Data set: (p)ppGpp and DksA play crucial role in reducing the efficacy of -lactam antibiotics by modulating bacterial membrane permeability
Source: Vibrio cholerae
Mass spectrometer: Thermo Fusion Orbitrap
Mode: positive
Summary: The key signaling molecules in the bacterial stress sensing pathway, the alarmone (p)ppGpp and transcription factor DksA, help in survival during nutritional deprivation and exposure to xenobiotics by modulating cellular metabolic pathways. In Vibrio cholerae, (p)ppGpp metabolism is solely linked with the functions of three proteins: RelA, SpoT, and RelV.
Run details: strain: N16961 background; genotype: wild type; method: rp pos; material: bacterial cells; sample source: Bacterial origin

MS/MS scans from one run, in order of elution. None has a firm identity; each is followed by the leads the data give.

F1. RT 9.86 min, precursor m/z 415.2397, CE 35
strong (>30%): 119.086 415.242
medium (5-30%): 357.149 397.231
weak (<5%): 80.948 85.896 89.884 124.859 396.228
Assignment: Ion formula probably C25H36O3P+. Possibly formed in the source. Confidence 0.74.
Peak assignments: 119.086 C9H11+; 415.242 precursor

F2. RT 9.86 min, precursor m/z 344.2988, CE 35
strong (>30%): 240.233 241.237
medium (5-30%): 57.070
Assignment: Ion formula C19H39N2O3+; adduct and structure open. What was isolated is the M+1 isotope of that ion.

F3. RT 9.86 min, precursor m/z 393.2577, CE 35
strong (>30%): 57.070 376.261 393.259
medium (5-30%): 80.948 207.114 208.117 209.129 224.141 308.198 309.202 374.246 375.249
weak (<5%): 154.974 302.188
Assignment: Ion formula probably C21H34N3O4+. What was isolated is the M+1 isotope of that ion.
